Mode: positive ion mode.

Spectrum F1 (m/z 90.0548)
90.055[583] [precursor];
72.081[238];
44.049[10000] [C2H6N+ loss of CH2O2]
Interpretation: [M+H]+ of C3H7NO2; best candidate, uncertain: Alanine, CC(N)C(=O)O. Class: Carboxylic acids and derivatives. Estimated probability 0.51. RT = 0.4 min Collision energy 50.
Ranked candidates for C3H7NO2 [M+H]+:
  Alanine, CC(N)C(=O)O, p=51%
  Sarcosine, CNCC(=O)O, p=13%
  none of these, p=36%

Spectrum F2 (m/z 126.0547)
126.055[10000] [precursor];
109.075[2629];
98.060[3213] [C5H8NO+ loss of CO];
81.045[2151];
70.065[2080] [C4H8N+ loss of C2O2]
Interpretation: C6H8NO2+; most likely C6H7NO2 as [M+H]+. No structure assigned. Estimated probability 0.70. RT = 0.4 min Collision energy 50.
Ranked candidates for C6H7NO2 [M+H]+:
  1,4-dimethylpyrrole-2,3-dione, CC1=CN(C)C(=O)C1=O, p=7%
  2,3-dihydropyridin-6-yl formate, O=COC1=NCCC=C1, p=4%
  none of these, p=89%

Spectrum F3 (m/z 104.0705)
104.070[488] [precursor];
87.044[609] [C4H7O2+ loss of NH3];
61.011[6938];
60.081[651] [C3H10N+ loss of CO2];
58.065[2068] [C3H8N+ loss of CH2O2];
57.034[667] [C3H5O+ loss of CH5NO];
56.049[10000] [C3H6N+ loss of CH4O2];
41.038[342]
Interpretation: C4H10NO2+; most likely C4H9NO2 as [M+H]+. No structure assigned. Estimated probability 0.86. RT = 0.4 min Collision energy 50.
Ranked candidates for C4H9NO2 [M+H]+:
  (3-aminooxetan-3-yl)methanol, NC1(CO)COC1, p=11%
  none of these, p=89%

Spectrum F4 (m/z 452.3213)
399.113[2644];
345.914[3088];
163.134[4182];
155.070[10000] [C8H11O3+];
145.122[4346] [C8H17O2+];
127.077[2820];
111.044[3428] [C6H7O2+];
103.861[2556];
89.060[8130] [C4H9O2+];
57.070[5884] [C4H9+]
Interpretation: Likely Bis[2-(2-butoxyethoxy)ethyl] hexandioate, CCCCOCCOCCOC(=O)CCCCC(=O)OCCOCCOCCCC or a close isomer (C22H42O8, [M+NH4]+). Estimated probability 0.88. RT = 0.3 min Collision energy 50.
Ranked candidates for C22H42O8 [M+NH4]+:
  Bis[2-(2-butoxyethoxy)ethyl] hexandioate, CCCCOCCOCCOC(=O)CCCCC(=O)OCCOCCOCCCC, p=38%
  none of these, p=62%

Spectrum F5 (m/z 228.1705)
211.145[10000];
183.149[2744] [C10H19N2O+ loss of CH3NO];
183.113[4014] [C9H15N2O2+ loss of C2H7N];
127.087[4912] [C6H11N2O+ loss of C5H11NO];
112.076[2297] [C6H10NO+ loss of C5H12N2O];
99.055[3816] [C4H7N2O+ loss of C7H15NO];
85.040[2866] [C3H5N2O+ loss of C8H17NO];
84.080[7617] [C5H10N+ loss of C6H12N2O2];
72.081[5952] [C4H10N+ loss of C7H12N2O2];
70.065[4480] [C4H8N+ loss of C7H14N2O2]
Interpretation: Composition C11H22N3O2+; not identified further. Estimated probability 0.97. The spectrum may be mixed. RT = 0.3 min Collision energy 50.

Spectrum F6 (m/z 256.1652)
228.170[2212] [C11H22N3O2+ loss of CO];
211.145[10000];
197.128[2372] [C10H17N2O2+ loss of C2H5NO];
183.149[2097] [C10H19N2O+ loss of C2H3NO2];
138.127[2776] [C9H16N+ loss of C3H6N2O3];
127.087[3352] [C6H11N2O+ loss of C6H11NO2];
112.076[5088] [C6H10NO+ loss of C6H12N2O2];
99.092[2778] [C5H11N2+ loss of C7H11NO3];
84.081[5977] [C5H10N+ loss of C7H12N2O3];
72.081[4734] [C4H10N+ loss of C8H12N2O3]
Interpretation: Composition C12H22N3O3+; not identified further. Class: Carboxylic acids and derivatives. Estimated probability 0.99. RT = 0.3 min Collision energy 50.

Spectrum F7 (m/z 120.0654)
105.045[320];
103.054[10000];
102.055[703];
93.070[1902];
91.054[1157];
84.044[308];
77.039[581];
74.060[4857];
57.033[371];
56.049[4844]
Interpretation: Composition C4H10NO3+; not identified further. RT = 0.4 min Collision energy 50.

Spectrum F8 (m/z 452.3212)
312.214[3281];
155.070[7856] [C8H11O3+];
111.044[3855] [C6H7O2+];
89.060[10000] [C4H9O2+]
Interpretation: Tentative composition C22H46NO8+. Estimated probability 0.64. RT = 0.4 min Collision energy 50.
Ranked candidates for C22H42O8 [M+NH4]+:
  CCCCCCCCCCCC(=O)OCC(O)C1OCC(OCCO)C1OCCO, p=43%
  Bis[2-(2-butoxyethoxy)ethyl] hexandioate, CCCCOCCOCCOC(=O)CCCCC(=O)OCCOCCOCCCC, p=7%
  none of these, p=50%

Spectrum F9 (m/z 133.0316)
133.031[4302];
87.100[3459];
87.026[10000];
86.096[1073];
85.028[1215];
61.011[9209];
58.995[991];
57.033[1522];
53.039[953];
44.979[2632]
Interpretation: Mass differences fit CH2O2 to 87.026. Small ions: 85.028 C4H5O2+, 57.033 C3H5O+, 53.039 C4H5+. The spectrum may be mixed. RT = 0.4 min Collision energy 50.

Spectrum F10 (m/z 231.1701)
130.947[1542];
117.044[1372];
114.886[1857];
87.100[4670];
86.097[6978] [C5H12N+ loss of C6H11NO3];
73.084[3875];
72.081[10000] [C4H10N+ loss of C7H13NO3]
Interpretation: C11H23N2O3+; most likely C11H22N2O3 as [M+H]+. No structure assigned. Class: Carboxylic acids and derivatives. Estimated probability 0.97. RT = 0.4 min Collision energy 50.
Ranked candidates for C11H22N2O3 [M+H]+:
  Valylleucine, CC(C)CC(NC(=O)C(N)C(C)C)C(=O)O, p=13%
  ValylIsoleucine, CCC(C)C(NC(=O)C(N)C(C)C)C(=O)O, p=9%
  none of these, p=78%

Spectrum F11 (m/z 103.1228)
86.096[10000] [C5H12N+ loss of NH3];
77.038[1838];
56.049[1759] [C3H6N+ loss of C2H9N];
43.981[1356]
Interpretation: Likely Cadaverine, NCCCCCN (C5H14N2, [M+H]+). Class: Organonitrogen compounds. Estimated probability 0.84. RT = 0.3 min Collision energy 50.
Ranked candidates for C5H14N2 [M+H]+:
  Cadaverine, NCCCCCN, p=84%
  none of these, p=16%

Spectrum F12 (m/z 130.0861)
130.086[1508] [precursor];
84.081[5850] [C5H10N+ loss of CH2O2];
84.044[10000] [C4H6NO+ loss of C2H6O];
56.049[762] [C3H6N+ loss of C3H6O2];
41.038[346]
Interpretation: [M+H]+ of C6H11NO2; best candidate, uncertain: Pipecolic acid, O=C(O)C1CCCCN1. Class: Carboxylic acids and derivatives. Estimated probability 0.69. The spectrum may be mixed. RT = 0.4 min Collision energy 50.
Ranked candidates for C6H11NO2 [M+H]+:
  Pipecolic acid, O=C(O)C1CCCCN1, p=69%
  none of these, p=31%

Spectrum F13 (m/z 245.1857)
181.097[712];
154.074[287];
152.814[309];
132.103[354];
125.071[317];
120.081[610] [C8H10N+ loss of C4H15NO3];
98.060[634] [C5H8NO+ loss of C7H17NO2];
86.096[10000] [C5H12N+ loss of C7H13NO3];
70.065[1481] [C4H8N+ loss of C8H17NO3];
69.070[663] [C5H9+ loss of C7H16N2O3]
Interpretation: [M+H]+ of C12H24N2O3; a weak lead is H-Leu-Ile-OH, CCC(C)C(NC(=O)C(N)CC(C)C)C(=O)O or something close to it. Class: Carboxylic acids and derivatives. Estimated probability 0.57. RT = 0.4 min Collision energy 50.

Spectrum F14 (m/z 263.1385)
134.993[315];
86.096[734] [C5H12N+ loss of C9H7NO3];
70.065[10000] [C4H8N+ loss of C10H11NO3];
61.011[449];
56.049[469] [C3H6N+]
Interpretation: C14H19N2O3+; most likely C14H18N2O3 as [M+H]+. No structure assigned. This scan alone may not settle the call. Estimated probability 0.81. RT = 0.3 min Collision energy 50.
Ranked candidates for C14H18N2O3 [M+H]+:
  Prolylyphenylalanine, O=C(O)C(Cc1ccccc1)NC(=O)C1CCCN1, p=10%
  none of these, p=90%

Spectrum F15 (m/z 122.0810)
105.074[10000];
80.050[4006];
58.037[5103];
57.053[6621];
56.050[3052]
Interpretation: C4H12NO3+; most likely C4H11NO3 as [M+H]+. No structure assigned. Some main peaks are unassigned, so the spectrum may be mixed. RT = 0.4 min Collision energy 50.

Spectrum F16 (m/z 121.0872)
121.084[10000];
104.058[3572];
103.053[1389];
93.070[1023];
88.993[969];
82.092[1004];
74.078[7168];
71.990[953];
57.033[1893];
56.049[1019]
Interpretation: Small ions: 93.070 C7H9+, 56.049 C3H6N+. The spectrum may be mixed. RT = 0.4 min Collision energy 50.

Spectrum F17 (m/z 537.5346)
299.306[484] [C18H39N2O+];
282.279[10000] [C18H36NO+];
281.295[999] [C18H37N2+];
222.034[448];
116.942[433]
Interpretation: [M+H]+ of C34H68N2O2; a weak lead is N-[2-(hexadecanoylamino)ethyl]hexadecanamide, CCCCCCCCCCCCCCCC(=O)NCCNC(=O)CCCCCCCCCCCCCCC or something close to it. Class: Fatty Acyls. Estimated probability 0.51. RT = 0.4 min Collision energy 50.
Ranked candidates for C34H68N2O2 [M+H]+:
  N-[2-(hexadecanoylamino)ethyl]hexadecanamide, CCCCCCCCCCCCCCCC(=O)NCCNC(=O)CCCCCCCCCCCCCCC, p=35%
  none of these, p=65%

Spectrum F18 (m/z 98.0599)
98.060[2500] [precursor];
70.065[10000] [C4H8N+ loss of CO];
42.034[1135] [C2H4N+ loss of C3H4O]
Interpretation: C5H8NO+; most likely C5H7NO as [M+H]+. No structure assigned. This scan alone may not settle the call. Estimated probability 0.78. RT = 0.4 min Collision energy 50.
Ranked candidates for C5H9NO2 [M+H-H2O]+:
  Proline, O=C(O)C1CCCN1, p=13%
  none of these, p=87%

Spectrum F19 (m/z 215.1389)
215.139[304] [precursor];
187.123[137];
132.066[355];
116.071[160];
98.097[108];
84.045[192];
72.081[192];
70.065[10000] [C4H8N+ loss of C6H11NO3];
56.050[131]
Interpretation: Likely H-Pro-Val-OH, CC(C)C(NC(=O)C1CCCN1)C(=O)O or a close isomer (C10H18N2O3, [M+H]+). Class: Carboxylic acids and derivatives. Estimated probability 0.78. RT = 0.4 min Collision energy 50.
Ranked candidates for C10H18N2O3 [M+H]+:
  H-Pro-Val-OH, CC(C)C(NC(=O)C1CCCN1)C(=O)O, p=78%
  none of these, p=22%

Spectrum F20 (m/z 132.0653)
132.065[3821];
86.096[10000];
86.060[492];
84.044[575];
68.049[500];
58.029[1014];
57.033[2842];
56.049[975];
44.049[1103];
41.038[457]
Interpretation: Composition C5H10NO3+; not identified further. Some main peaks are unassigned, so the spectrum may be mixed. The spectrum may be mixed. RT = 0.4 min Collision energy 50.

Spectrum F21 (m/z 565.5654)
510.930[1366];
483.954[1115];
310.311[8984] [C20H40NO+];
309.327[1294] [C20H41N2+];
282.279[10000] [C18H36NO+];
112.953[1455]
Interpretation: Tentative composition C36H73N2O2+. Estimated probability 0.52. RT = 0.4 min Collision energy 50.
Ranked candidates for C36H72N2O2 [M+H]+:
  N-[2-(hexadecanoylamino)ethyl]octadecanamide, CCCCCCCCCCCCCCCCCC(=O)NCCNC(=O)CCCCCCCCCCCCCCC, p=23%
  none of these, p=77%

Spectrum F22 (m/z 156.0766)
110.071[10000] [C5H8N3+ loss of CH2O2];
83.061[1038] [C4H7N2+ loss of C2H3NO2];
61.994[773]
Interpretation: C6H10N3O2+; most likely C6H9N3O2 as [M+H]+. No structure assigned. Estimated probability 0.86. RT = 0.4 min Collision energy 50.
Ranked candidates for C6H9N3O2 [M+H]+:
  histidine, NC(Cc1c[nH]cn1)C(=O)O, p=37%
  none of these, p=63%

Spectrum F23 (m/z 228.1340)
211.144[10000];
183.149[4175];
183.114[4221];
127.087[6567] [C6H11N2O+ loss of C4H7NO2];
112.076[2954] [C6H10NO+ loss of C4H8N2O2];
99.092[4116] [C5H11N2+ loss of C5H7NO3];
99.056[2805] [C4H7N2O+ loss of C6H11NO2];
84.081[8242] [C5H10N+ loss of C5H8N2O3];
72.081[4602] [C4H10N+ loss of C6H8N2O3];
70.065[3206] [C4H8N+ loss of C6H10N2O3]
Interpretation: Composition C10H18N3O3+; not identified further. Another ion of the same compound would help confirm this. Estimated probability 0.97. The spectrum may be mixed. RT = 0.4 min Collision energy 50.

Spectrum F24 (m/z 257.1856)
257.187[436] [precursor];
212.146[442];
126.055[2333] [C6H8NO2+ loss of C7H17NO];
98.096[8130] [C6H12N+ loss of C7H13NO3];
98.060[10000] [C5H8NO+ loss of C8H17NO2];
80.907[385];
70.065[4219] [C4H8N+ loss of C9H17NO3]
Interpretation: Tentative composition C13H25N2O3+. Estimated probability 0.83. The spectrum may be mixed. RT = 0.5 min Collision energy 50.

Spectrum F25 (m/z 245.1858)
216.177[326];
181.098[771];
154.201[326];
132.102[324];
125.071[359];
120.081[1019] [C8H10N+ loss of C4H15NO3];
98.060[698] [C5H8NO+ loss of C7H17NO2];
86.096[10000] [C5H12N+ loss of C7H13NO3];
70.065[1884] [C4H8N+ loss of C8H17NO3];
69.070[873] [C5H9+ loss of C7H16N2O3]
Interpretation: [M+H]+ of C12H24N2O3; a weak lead is H-Leu-Ile-OH, CCC(C)C(NC(=O)C(N)CC(C)C)C(=O)O or something close to it. Estimated probability 0.56. RT = 0.5 min Collision energy 50.

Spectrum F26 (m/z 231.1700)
137.837[1512];
133.947[1321];
87.100[4590];
86.096[7070] [C5H12N+ loss of C6H11NO3];
73.084[3552];
72.081[10000] [C4H10N+ loss of C7H13NO3];
55.054[1874] [C4H7+ loss of C7H16N2O3];
52.969[1884]
Interpretation: C11H23N2O3+; most likely C11H22N2O3 as [M+H]+. No structure assigned. Class: Carboxylic acids and derivatives. Estimated probability 0.98. RT = 0.3 min Collision energy 50.
Ranked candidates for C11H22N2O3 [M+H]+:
  Valylleucine, CC(C)CC(NC(=O)C(N)C(C)C)C(=O)O, p=13%
  ValylIsoleucine, CCC(C)C(NC(=O)C(N)C(C)C)C(=O)O, p=9%
  none of these, p=78%

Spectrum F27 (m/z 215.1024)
187.122[136];
169.133[135];
132.066[341];
84.044[213];
72.081[225];
70.065[10000] [C4H8N+ loss of C5H7NO4];
57.033[126]
Interpretation: C9H15N2O4+; most likely C9H14N2O4 as [M+H]+. No structure assigned. Class: Carboxylic acids and derivatives. Estimated probability 0.88. The spectrum may be mixed. RT = 0.4 min Collision energy 50.

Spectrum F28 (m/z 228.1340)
211.144[10000];
183.149[2703];
183.113[3254] [C9H15N2O2+ loss of CH3NO];
127.087[4497] [C6H11N2O+ loss of C4H7NO2];
112.076[2732] [C6H10NO+ loss of C4H8N2O2];
99.092[3665] [C5H11N2+ loss of C5H7NO3];
99.055[3442] [C4H7N2O+ loss of C6H11NO2];
84.081[5195] [C5H10N+ loss of C5H8N2O3];
72.081[6045] [C4H10N+ loss of C6H8N2O3];
70.065[2433] [C4H8N+ loss of C6H10N2O3]
Interpretation: Composition C10H18N3O3+; not identified further. Another ion of the same compound would help confirm this. Estimated probability 0.97. The spectrum may be mixed. RT = 0.3 min Collision energy 50.

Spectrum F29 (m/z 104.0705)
104.071[765] [precursor];
87.044[574] [C4H7O2+ loss of NH3];
74.060[697] [C3H8NO+ loss of CH2O];
61.011[6255];
60.081[425] [C3H10N+ loss of CO2];
58.065[2046] [C3H8N+ loss of CH2O2];
57.033[1001] [C3H5O+ loss of CH5NO];
56.049[10000] [C3H6N+ loss of CH4O2];
45.033[431] [C2H5O+ loss of C2H5NO]
Interpretation: C4H10NO2+; most likely C4H9NO2 as [M+H]+. No structure assigned. Estimated probability 0.86. RT = 0.4 min Collision energy 50.
Ranked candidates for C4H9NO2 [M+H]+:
  (3-aminooxetan-3-yl)methanol, NC1(CO)COC1, p=11%
  none of these, p=89%

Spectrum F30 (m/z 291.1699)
195.143[652];
98.096[10000] [C6H12N+ loss of C10H11NO3];
98.060[2233] [C5H8NO+ loss of C11H15NO2];
70.065[850] [C4H8N+]
Interpretation: [M+H]+ of C16H22N2O3; a weak lead is ethyl piperidinoacetylaminobenzoate, CCOC(=O)c1ccc(NC(=O)CN2CCCCC2)cc1 or something close to it. Class: Benzene and substituted derivatives. Estimated probability 0.52. RT = 0.4 min Collision energy 50.
Ranked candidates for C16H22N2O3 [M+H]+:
  ethyl piperidinoacetylaminobenzoate, CCOC(=O)c1ccc(NC(=O)CN2CCCCC2)cc1, p=38%
  CN1CCCCC1C(=O)NC(Cc1ccccc1)C(=O)O, p=5%
  none of these, p=57%

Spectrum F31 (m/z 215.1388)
215.140[292] [precursor];
187.123[135];
132.066[305];
84.044[250];
72.081[204];
70.065[10000] [C4H8N+ loss of C6H11NO3]
Interpretation: Likely H-Pro-Val-OH, CC(C)C(NC(=O)C1CCCN1)C(=O)O or a close isomer (C10H18N2O3, [M+H]+). Class: Carboxylic acids and derivatives. Estimated probability 0.78. RT = 0.4 min Collision energy 50.
Ranked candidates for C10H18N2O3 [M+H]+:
  H-Pro-Val-OH, CC(C)C(NC(=O)C1CCCN1)C(=O)O, p=78%
  none of these, p=22%

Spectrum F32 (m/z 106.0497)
106.049[563] [precursor];
93.971[504];
88.039[917] [C3H6NO2+ loss of H2O];
60.044[10000] [C2H6NO+ loss of CH2O2];
42.034[701] [C2H4N+ loss of CH2O2 + H2O]
Interpretation: [M+H]+ of C3H7NO3; a weak lead is SERINE, NC(CO)C(=O)O or something close to it. Class: Carboxylic acids and derivatives. Estimated probability 0.53. RT = 0.5 min Collision energy 50.
Ranked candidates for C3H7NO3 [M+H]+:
  SERINE, NC(CO)C(=O)O, p=42%
  none of these, p=58%

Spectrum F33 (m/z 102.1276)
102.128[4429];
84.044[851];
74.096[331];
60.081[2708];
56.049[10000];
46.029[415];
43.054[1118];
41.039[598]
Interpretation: Composition C6H16N+; not identified further. RT = 0.4 min Collision energy 50.

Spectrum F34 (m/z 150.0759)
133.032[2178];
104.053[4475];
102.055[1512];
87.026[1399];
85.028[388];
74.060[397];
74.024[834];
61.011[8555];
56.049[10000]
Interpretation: C5H12NO4+; most likely C5H11NO4 as [M+H]+. No structure assigned. Some main peaks are unassigned, so the spectrum may be mixed. The spectrum may be mixed. RT = 0.4 min Collision energy 50.

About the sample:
Organism: Escherichia coli
Mass spectrometer: Thermo Orbitrap Exploris 240
Material: culture supernatant
Strain: clinical isolate
Time: 2 h
Dose: 4x MIC
Study: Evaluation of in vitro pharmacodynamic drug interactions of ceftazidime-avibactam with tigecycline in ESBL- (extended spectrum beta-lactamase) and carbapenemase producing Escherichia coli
